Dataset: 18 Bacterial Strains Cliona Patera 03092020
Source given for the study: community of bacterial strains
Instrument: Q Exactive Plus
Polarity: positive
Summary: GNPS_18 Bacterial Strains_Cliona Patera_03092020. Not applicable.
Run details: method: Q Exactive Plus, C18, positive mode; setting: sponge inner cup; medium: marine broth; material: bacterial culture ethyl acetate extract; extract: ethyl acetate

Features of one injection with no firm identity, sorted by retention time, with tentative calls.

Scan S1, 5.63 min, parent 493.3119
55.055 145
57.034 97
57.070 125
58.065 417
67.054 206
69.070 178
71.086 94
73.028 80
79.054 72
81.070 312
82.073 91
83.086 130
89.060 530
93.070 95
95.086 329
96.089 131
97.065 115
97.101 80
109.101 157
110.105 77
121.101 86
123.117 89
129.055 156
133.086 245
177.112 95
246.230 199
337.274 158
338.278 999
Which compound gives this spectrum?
Best ion formula, uncertain: C24H47NO7P+. What was isolated is the M+1 isotope of that ion.

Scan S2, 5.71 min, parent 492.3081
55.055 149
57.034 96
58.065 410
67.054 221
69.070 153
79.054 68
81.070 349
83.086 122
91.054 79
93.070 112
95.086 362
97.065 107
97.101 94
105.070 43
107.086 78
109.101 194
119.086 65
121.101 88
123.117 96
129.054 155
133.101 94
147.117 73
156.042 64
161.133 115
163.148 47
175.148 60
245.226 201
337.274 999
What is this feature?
C24H47NO7P+; most likely C24H46NO7P as [M+H]+. No structure assigned. Likely class: Glycerophospholipids.
Peak assignments: 55.055 C4H7+ | 57.034 C3H5O+ | 58.065 C3H8N+ | 67.054 C5H7+ | 69.070 C5H9+ | 79.054 C6H7+ | 81.070 C6H9+ | 83.086 C6H11+ | 91.054 C7H7+ | 93.070 C7H9+ | 95.086 C7H11+ | 97.065 C6H9O+ | 97.101 C7H13+ | 105.070 C8H9+ | 107.086 C8H11+ | 109.101 C8H13+ | 119.086 C9H11+ | 121.101 C9H13+ | 123.117 C9H15+ | 129.054 C6H9O3+ | 133.101 C10H13+ | 147.117 C11H15+ | 156.042 C3H11NO4P+ | 161.133 C12H17+ | 163.148 C12H19+ | 175.148 C13H19+ | 245.226 C18H29+ | 337.274 C21H37O3+ (C3H10NO4P lost)
Structure candidates for C24H46NO7P [M+H]+, most likely first: CCCCCC=CCC=CCCCCCCCC(=O)OC(CO)COP(=O)(O)OCCNC (in silico) 0.09 | CCCCCC=CCC=CCCCCCCCC(=O)OCC(O)COP(=O)(O)OCCNC (in silico) 0.06 | other 0.85

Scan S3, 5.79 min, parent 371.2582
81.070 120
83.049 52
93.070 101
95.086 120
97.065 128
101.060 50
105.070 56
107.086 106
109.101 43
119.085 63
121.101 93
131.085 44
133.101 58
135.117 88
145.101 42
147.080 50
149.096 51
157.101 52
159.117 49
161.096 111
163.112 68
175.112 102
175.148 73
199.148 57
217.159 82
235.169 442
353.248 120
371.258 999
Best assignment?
[M+H]+ of C24H34O3; best candidate, uncertain: 3-oxochola-4,6-dien-24-oate, CC(CCC(=O)O)C1CCC2C3C=CC4=CC(=O)CCC4(C)C3CCC12C. Likely class: Steroids and steroid derivatives.
Peak assignments: 81.070 C6H9+ | 83.049 C5H7O+ | 93.070 C7H9+ | 95.086 C7H11+ | 97.065 C6H9O+ | 101.060 C5H9O2+ | 105.070 C8H9+ | 107.086 C8H11+ | 109.101 C8H13+ | 119.085 C9H11+ | 121.101 C9H13+ | 131.085 C10H11+ | 133.101 C10H13+ | 135.117 C10H15+ | 145.101 C11H13+ | 147.080 C10H11O+ | 149.096 C10H13O+ | 157.101 C12H13+ | 159.117 C12H15+ | 161.096 C11H13O+ | 163.112 C11H15O+ | 175.112 C12H15O+ (C12H20O2 lost) | 175.148 C13H19+ (C11H16O3 lost) | 199.148 C15H19+ (C9H16O3 lost) | 217.159 C15H21O+ (C9H14O2 lost) | 235.169 C15H23O2+ (C9H12O lost) | 353.248 C24H33O2+ (H2O lost) | 371.258 C24H35O3+ (precursor)
Structure candidates for C24H34O3 [M+H]+, most likely first: 3-oxochola-4,6-dien-24-oate, CC(CCC(=O)O)C1CCC2C3C=CC4=CC(=O)CCC4(C)C3CCC12C 0.60 | CC(CCC(=O)O)C1CCC2C3C=CC4=CCCC(=O)C4(C)C3CCC12C 0.05 | CC(CC(=O)O)C1CCC2C3C=CC4=CC(=O)CC(C)C4(C)C3CCC12C 0.05 | other 0.30

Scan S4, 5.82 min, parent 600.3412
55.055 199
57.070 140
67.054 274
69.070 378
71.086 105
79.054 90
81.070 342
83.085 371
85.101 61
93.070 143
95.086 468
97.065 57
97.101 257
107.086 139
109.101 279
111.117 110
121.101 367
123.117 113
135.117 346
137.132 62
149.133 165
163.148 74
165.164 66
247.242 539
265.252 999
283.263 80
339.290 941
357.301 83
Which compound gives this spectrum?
A weak lead: SQMG 18:1, C27H50O11S, [M+NH4]+.
Peak assignments: 55.055 C4H7+ | 57.070 C4H9+ | 67.054 C5H7+ | 69.070 C5H9+ | 71.086 C5H11+ | 79.054 C6H7+ | 81.070 C6H9+ | 83.085 C6H11+ | 85.101 C6H13+ | 93.070 C7H9+ | 95.086 C7H11+ | 97.065 C6H9O+ | 97.101 C7H13+ | 107.086 C8H11+ | 109.101 C8H13+ | 111.117 C8H15+ | 121.101 C9H13+ | 123.117 C9H15+ | 135.117 C10H15+ | 137.132 C10H17+ | 149.133 C11H17+ | 163.148 C12H19+ | 165.164 C12H21+ | 247.242 C18H31+ | 265.252 C18H33O+ | 283.263 C18H35O2+ | 339.290 C21H39O3+ | 357.301 C21H41O4+

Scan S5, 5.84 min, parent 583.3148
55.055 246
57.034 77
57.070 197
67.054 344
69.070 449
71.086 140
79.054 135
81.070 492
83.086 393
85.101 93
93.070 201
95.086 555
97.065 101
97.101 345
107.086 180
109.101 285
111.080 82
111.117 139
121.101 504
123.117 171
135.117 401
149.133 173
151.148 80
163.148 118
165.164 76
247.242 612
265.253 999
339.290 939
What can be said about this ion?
A weak lead: SQMG 18:1, C27H50O11S, [M+H]+.
Peak assignments: 55.055 C4H7+ | 57.034 C3H5O+ | 57.070 C4H9+ | 67.054 C5H7+ | 69.070 C5H9+ | 71.086 C5H11+ | 79.054 C6H7+ | 81.070 C6H9+ | 83.086 C6H11+ | 85.101 C6H13+ | 93.070 C7H9+ | 95.086 C7H11+ | 97.065 C6H9O+ | 97.101 C7H13+ | 107.086 C8H11+ | 109.101 C8H13+ | 111.080 C7H11O+ | 111.117 C8H15+ | 121.101 C9H13+ | 123.117 C9H15+ | 135.117 C10H15+ | 149.133 C11H17+ | 151.148 C11H19+ | 163.148 C12H19+ | 165.164 C12H21+ | 247.242 C18H31+ | 265.253 C18H33O+ | 339.290 C21H39O3+

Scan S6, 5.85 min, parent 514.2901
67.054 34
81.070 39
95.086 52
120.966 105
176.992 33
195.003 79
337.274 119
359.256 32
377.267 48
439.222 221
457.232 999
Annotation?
C24H46NNaO7P+; most likely C24H46NO7P as [M+Na]+. No structure assigned. Likely class: Glycerophospholipids.
Peak assignments: 95.086 C7H11+ | 195.003 C3H9NaO6P+ | 337.274 C21H37O3+ (C3H9NNaO4P lost) | 377.267 C21H38NaO4+ (C3H8NO3P lost) | 439.222 C21H37NaO6P+ (C3H9NO lost) | 457.232 C21H39NaO7P+ (C3H7N lost)
Structure candidates for C24H46NO7P [M+Na]+, most likely first: CCCCCC=CCC=CCCCCCCCC(=O)OCC(O)COP(=O)(O)OCCNC (in silico) 0.19 | CCCCCC=CCC=CCCCCCCCC(=O)OC(CO)COP(=O)(O)OCCNC (in silico) 0.03 | other 0.78

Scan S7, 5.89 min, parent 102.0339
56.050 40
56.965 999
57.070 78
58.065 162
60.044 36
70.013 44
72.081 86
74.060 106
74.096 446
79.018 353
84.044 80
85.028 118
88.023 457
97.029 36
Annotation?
Unassigned.

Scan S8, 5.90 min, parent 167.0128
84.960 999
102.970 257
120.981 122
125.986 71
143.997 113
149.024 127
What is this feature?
Likely inorganic or metal-containing ion.

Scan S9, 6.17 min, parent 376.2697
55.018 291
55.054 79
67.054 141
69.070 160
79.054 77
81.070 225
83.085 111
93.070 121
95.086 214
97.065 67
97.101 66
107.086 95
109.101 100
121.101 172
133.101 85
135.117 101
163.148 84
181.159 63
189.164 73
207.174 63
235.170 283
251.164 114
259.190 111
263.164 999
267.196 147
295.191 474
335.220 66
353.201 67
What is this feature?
Best ion formula, uncertain: C19H38NO6+.
Peak assignments: 55.018 C3H3O+ | 55.054 C4H7+ | 67.054 C5H7+ | 69.070 C5H9+ | 79.054 C6H7+ | 81.070 C6H9+ | 83.085 C6H11+ | 93.070 C7H9+ | 95.086 C7H11+ | 97.065 C6H9O+ | 97.101 C7H13+ | 107.086 C8H11+ | 109.101 C8H13+ | 121.101 C9H13+ | 133.101 C10H13+ | 135.117 C10H15+ | 163.148 C12H19+ | 181.159 C12H21O+ (C7H17NO5 lost) | 189.164 C14H21+ (C5H17NO6 lost) | 259.190 C14H27O4+ (C5H11NO2 lost) | 263.164 C16H23O3+ (C3H15NO3 lost) | 267.196 C16H27O3+ (C3H11NO3 lost) | 295.191 C17H27O4+ (C2H11NO2 lost)

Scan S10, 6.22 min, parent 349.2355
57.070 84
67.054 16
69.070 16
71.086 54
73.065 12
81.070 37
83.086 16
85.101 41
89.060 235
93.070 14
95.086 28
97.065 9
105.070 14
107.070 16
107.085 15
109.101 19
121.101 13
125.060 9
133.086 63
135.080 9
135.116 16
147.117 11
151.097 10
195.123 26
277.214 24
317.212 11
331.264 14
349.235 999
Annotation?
C19H34NaO4+; most likely C19H34O4 as [M+Na]+. No structure assigned.
Peak assignments: 57.070 C4H9+ | 67.054 C5H7+ | 69.070 C5H9+ | 71.086 C5H11+ | 73.065 C4H9O+ | 81.070 C6H9+ | 83.086 C6H11+ | 85.101 C6H13+ | 93.070 C7H9+ | 95.086 C7H11+ | 105.070 C8H9+ | 107.070 C4H11O3+ | 107.085 C8H11+ | 109.101 C8H13+ | 121.101 C9H13+ | 135.116 C10H15+ | 147.117 C11H15+ | 151.097 C6H15O4+ (C13H19Na lost) | 277.214 C16H30NaO2+ (C3H4O2 lost) | 349.235 C19H34NaO4+ (precursor)

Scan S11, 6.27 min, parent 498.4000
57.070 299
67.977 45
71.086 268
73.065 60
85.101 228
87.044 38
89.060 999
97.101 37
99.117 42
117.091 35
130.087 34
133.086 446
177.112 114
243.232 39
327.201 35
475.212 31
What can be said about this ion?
Tentatively CCCCCCCCCCCOCCOCCOCCOCCOCCOCCOCCO or a related isomer (C25H52O8, [M+NH4]+).
Peak assignments: 57.070 C4H9+ | 71.086 C5H11+ | 73.065 C4H9O+ | 85.101 C6H13+ | 89.060 C4H9O2+ | 99.117 C7H15+ | 133.086 C6H13O3+ | 177.112 C8H17O4+
Structure candidates for C25H52O8 [M+NH4]+, most likely first: CCCCCCCCCCOCC(C)OCCOCCOCCOCCOCCOCCO 0.30 | CCCCCCCCCCCOCCOCCOCCOCCOCCOCCOCCO 0.12 | other 0.58

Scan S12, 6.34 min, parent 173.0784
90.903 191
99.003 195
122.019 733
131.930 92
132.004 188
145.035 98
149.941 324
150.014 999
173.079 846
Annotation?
Best ion formula, uncertain: C6H14NaO4+. This spectrum alone may not be enough to confirm it. Some main peaks are unassigned, so the spectrum may be mixed.

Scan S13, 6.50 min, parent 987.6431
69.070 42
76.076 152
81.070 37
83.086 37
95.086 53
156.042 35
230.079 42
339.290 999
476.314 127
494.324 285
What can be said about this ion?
A weak lead: LPE 19:1, C24H48NO7P, [2M+H]+. This ion alone may not settle the call.
Peak assignments: 69.070 C5H9+ | 76.076 C3H10NO+ | 95.086 C7H11+ | 230.079 C6H17NO6P+ | 339.290 C21H39O3+

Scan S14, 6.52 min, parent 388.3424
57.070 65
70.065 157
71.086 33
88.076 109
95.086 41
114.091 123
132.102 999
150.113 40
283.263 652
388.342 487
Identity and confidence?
Tentatively 2-[bis(2-hydroxyethyl)amino]ethyl hexadecanoate, CCCCCCCCCCCCCCCC(=O)OCCN(CCO)CCO or a related isomer (C22H45NO4, [M+H]+). Likely class: Fatty Acyls.
Peak assignments: 57.070 C4H9+ | 70.065 C4H8N+ | 88.076 C4H10NO+ | 95.086 C7H11+ | 114.091 C6H12NO+ | 132.102 C6H14NO2+ | 150.113 C6H16NO3+ | 283.263 C18H35O2+ (C4H11NO2 lost) | 388.342 C22H46NO4+ (precursor)
Structure candidates for C22H45NO4 [M+H]+, most likely first: 2-[bis(2-hydroxyethyl)amino]ethyl hexadecanoate, CCCCCCCCCCCCCCCC(=O)OCCN(CCO)CCO 0.43 | other 0.57

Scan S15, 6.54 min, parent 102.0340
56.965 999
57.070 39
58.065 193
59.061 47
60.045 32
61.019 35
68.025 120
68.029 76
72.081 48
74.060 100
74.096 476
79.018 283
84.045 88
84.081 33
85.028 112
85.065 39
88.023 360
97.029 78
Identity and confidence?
No annotation.
